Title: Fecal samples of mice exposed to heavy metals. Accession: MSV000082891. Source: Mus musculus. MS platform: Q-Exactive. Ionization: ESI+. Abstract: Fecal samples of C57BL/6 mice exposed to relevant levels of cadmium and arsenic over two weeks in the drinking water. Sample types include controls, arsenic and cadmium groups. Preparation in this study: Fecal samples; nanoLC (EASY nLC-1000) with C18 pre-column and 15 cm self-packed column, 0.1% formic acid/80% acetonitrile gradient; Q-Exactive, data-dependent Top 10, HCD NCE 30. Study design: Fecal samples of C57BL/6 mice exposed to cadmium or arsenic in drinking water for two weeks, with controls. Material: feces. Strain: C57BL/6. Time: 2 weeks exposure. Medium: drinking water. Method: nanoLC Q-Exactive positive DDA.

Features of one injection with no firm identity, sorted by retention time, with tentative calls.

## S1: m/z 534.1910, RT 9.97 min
{70.066: 1246 = C4H8N+, 72.082: 3657 = C4H10N+, 84.082: 1186 = C5H10N+, 86.097: 2678 = C5H12N+, 116.071: 950 = C5H10NO2+, 146.166: 4419 = C7H20N3+, 147.044: 2157 = C9H7O2+, 164.107: 1206 = C10H14NO+, 204.102: 6807 = C12H14NO2+, 221.129: 1617 = C12H17N2O2+, 251.126: 859, 275.176: 7197 = C16H23N2O2+, 292.203: 10000 = C16H26N3O2+, 305.138: 1039 = C21H21S+}
ID: Ion C25H32N3O8S+, likely [M+H]+ of C25H31N3O8S; structure open.

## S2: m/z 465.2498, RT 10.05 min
{70.066: 480 = C4H8N+, 72.082: 367, 84.082: 834 = C5H10N+, 86.097: 9453 = C5H12N+, 89.060: 479, 110.072: 514 = C5H8N3+, 120.081: 10000 = C8H10N+, 129.103: 1045 = C6H13N2O+, 156.077: 620 = C6H10N3O2+, 159.092: 796 = C10H11N2+, 188.071: 5166 = C11H10NO2+, 205.098: 1575 = C11H13N2O2+, 233.165: 6729 = C14H21N2O+, 357.088: 852}
ID: Ion C26H33N4O4+, likely [M+H]+ of C26H32N4O4; structure open.
Candidates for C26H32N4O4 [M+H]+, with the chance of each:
  30% CCC(C)C(NC(=O)C(N)Cc1ccccc1)C(=O)NC(Cc1c[nH]c2ccccc12)C(=O)O
  5% CCC(C)C(N)C(=O)NC(Cc1ccccc1)C(=O)NC(Cc1c[nH]c2ccccc12)C(=O)O
  65% none of these

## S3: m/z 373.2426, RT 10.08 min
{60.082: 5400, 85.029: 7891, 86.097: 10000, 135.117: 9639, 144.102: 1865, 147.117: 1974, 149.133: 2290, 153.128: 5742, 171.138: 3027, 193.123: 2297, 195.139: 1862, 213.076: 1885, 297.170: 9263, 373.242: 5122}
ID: Small ions: 149.133 C11H17+, 147.117 C11H15+, 135.117 C10H15+, 86.097 C5H12N+, 85.029 C4H5O2+, 60.082 C3H10N+.

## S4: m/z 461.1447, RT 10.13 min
{84.082: 482 = C5H10N+, 86.097: 451 = C5H12N+, 103.040: 515 = C4H7O3+, 107.050: 10000 = C7H7O+, 135.117: 3123 = C10H15+, 177.128: 619 = C12H17O+, 195.139: 1281, 213.149: 385, 229.050: 494, 277.087: 308, 293.082: 322, 305.082: 796 = C11H17N2O6S+, 323.092: 618, 347.092: 328}
ID: Tentative composition C16H25N6O8S+. Another ion of the same compound would help confirm this.

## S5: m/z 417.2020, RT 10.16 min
{60.082: 716 = C3H10N+, 70.066: 555 = C4H8N+, 72.082: 3335 = C4H10N+, 85.029: 1710 = C4H5O2+, 86.097: 1005 = C5H12N+, 123.044: 858 = C7H7O2+, 165.055: 575 = C9H9O3+, 219.139: 557 = C14H19O2+, 236.129: 8208 = C13H18NO3+, 253.155: 10000 = C13H21N2O3+, 294.136: 1512 = C15H20NO5+, 295.140: 986, 399.324: 534, 417.204: 1083 = C22H29N2O6+ precursor}
ID: Ion C22H29N2O6+, likely [M+H]+ of C22H28N2O6; structure open.
Candidates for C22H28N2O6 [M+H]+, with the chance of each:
  15% COc1cc(CC(=O)NCCCCNC(=O)Cc2ccc(O)c(OC)c2)ccc1O
  5% O=C(CCc1ccc(O)cc1O)NCCCCNC(=O)CCc1ccc(O)cc1O
  80% none of these

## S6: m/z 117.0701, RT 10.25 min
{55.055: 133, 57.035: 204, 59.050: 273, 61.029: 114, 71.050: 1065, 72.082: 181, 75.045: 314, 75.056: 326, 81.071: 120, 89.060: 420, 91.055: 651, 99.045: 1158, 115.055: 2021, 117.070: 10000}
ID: The ion is C9H9+.

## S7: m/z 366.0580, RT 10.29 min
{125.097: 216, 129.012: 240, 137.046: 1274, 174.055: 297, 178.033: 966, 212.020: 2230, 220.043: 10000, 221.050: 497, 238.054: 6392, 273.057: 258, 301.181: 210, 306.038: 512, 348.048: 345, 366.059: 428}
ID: Tentative formulas, best first: C15H16N3O4S2+ (score 0.75, explains 90%). If right, neutral C15H15N3O4S2, [M+H]+. Assuming C15H16N3O4S2+: assigned ions: 306.038 C13H12N3O2S2+, 238.054 C11H12NO3S+, 220.043 C11H10NO2S+, 212.020 C9H10NOS2+, 178.033 C9H8NOS+.

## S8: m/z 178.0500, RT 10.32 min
{59.050: 277, 91.055: 171, 93.071: 175, 95.050: 571 = C6H7O+, 117.070: 311, 119.086: 269, 122.061: 933 = C7H8NO+, 131.086: 256, 133.102: 181, 135.032: 642, 141.055: 226, 150.055: 10000 = C8H8NO2+, 150.092: 926, 178.050: 5205 = C9H8NO3+ precursor}
ID: Ion C9H8NO3+, likely [M+H]+ of C9H7NO3; structure open.
Candidates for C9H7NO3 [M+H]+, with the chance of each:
  18% 5-Methoxyisatin, COc1ccc2c(c1)C(=O)C(=O)N2
  82% none of these

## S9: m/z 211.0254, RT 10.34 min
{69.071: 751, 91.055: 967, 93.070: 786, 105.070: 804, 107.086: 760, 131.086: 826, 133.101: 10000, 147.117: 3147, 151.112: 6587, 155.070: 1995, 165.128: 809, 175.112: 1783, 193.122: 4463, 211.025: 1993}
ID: Small ions: 91.055 C7H7+.

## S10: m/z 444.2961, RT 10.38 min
{60.082: 2023 = C3H10N+, 85.029: 3308 = C4H5O2+, 99.081: 2362 = C6H11O+, 102.056: 1628 = C4H8NO2+, 104.053: 2355, 109.065: 1364 = C7H9O+, 133.032: 2517, 150.059: 2991, 223.170: 3577 = C14H23O2+, 247.170: 1382, 253.108: 5312, 367.212: 1418 = C20H31O6+, 426.286: 2434 = C23H40NO6+, 444.297: 10000 = C23H42NO7+ precursor}
ID: Ion C23H42NO7+, likely [M+H]+ of C23H41NO7; structure open. A better scan would help confirm this.

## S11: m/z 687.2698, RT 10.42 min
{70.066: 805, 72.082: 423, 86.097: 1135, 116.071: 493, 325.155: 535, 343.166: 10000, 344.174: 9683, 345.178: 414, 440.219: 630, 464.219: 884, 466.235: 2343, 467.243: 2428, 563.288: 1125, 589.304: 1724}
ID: Small ions: 86.097 C5H12N+, 70.066 C4H8N+.

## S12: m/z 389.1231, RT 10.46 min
{137.060: 8491 = C8H9O2+, 175.076: 952 = C11H11O2+, 177.055: 2186 = C10H9O3+, 253.086: 9092 = C16H13O3+, 267.102: 929 = C17H15O3+, 285.113: 10000 = C17H17O4+, 295.097: 2350 = C18H15O4+, 299.128: 1093 = C18H19O4+, 301.108: 1150 = C17H17O5+, 309.113: 1035 = C19H17O4+, 311.093: 1109 = C18H15O5+, 325.111: 1049, 327.123: 2727 = C19H19O5+, 329.103: 941 = C18H17O6+}
ID: Ion C20H21O8+, likely [M+H]+ of C20H20O8; structure open.

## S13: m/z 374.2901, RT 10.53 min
{60.082: 591 = C3H10N+, 70.066: 750 = C4H8N+, 72.082: 1244 = C4H10N+, 85.029: 1340 = C4H5O2+, 86.097: 2542 = C5H12N+, 88.076: 10000 = C4H10NO+, 116.071: 585 = C5H10NO2+, 149.133: 446 = C11H17+, 167.143: 449 = C11H19O+, 181.050: 1005, 182.053: 1199, 188.165: 1254 = C10H22NO2+, 231.159: 1809, 260.186: 1979 = C13H26NO4+}
ID: Ion C20H40NO5+, likely [M+H]+ of C20H39NO5; structure open. A better scan would help confirm this.

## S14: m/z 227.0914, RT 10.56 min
{107.050: 295, 107.086: 308, 121.101: 179, 131.086: 286, 145.101: 345, 149.060: 409 = C9H9O2+, 149.096: 1523 = C10H13O+, 163.112: 276, 167.070: 10000 = C9H11O3+, 167.106: 1337, 177.055: 677 = C10H9O3+, 181.086: 215, 191.107: 237, 209.081: 176}
ID: Ion C11H15O5+, likely [M+H]+ of C11H14O5; structure open. A better scan would help confirm this.

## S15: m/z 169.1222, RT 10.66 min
{67.055: 1401 = C5H7+, 79.055: 2408 = C6H7+, 81.071: 3333 = C6H9+, 91.055: 2932 = C7H7+, 107.086: 4294 = C8H11+, 109.065: 6392 = C7H9O+, 109.102: 1805 = C8H13+, 111.045: 2852 = C6H7O2+, 123.081: 2903 = C8H11O+, 124.112: 10000, 133.102: 8457 = C10H13+, 151.112: 3459 = C10H15O+, 152.107: 4661, 169.122: 1375 = C10H17O2+ precursor}
ID: Ion C10H17O2+, likely [M+H]+ of C10H16O2; structure open.
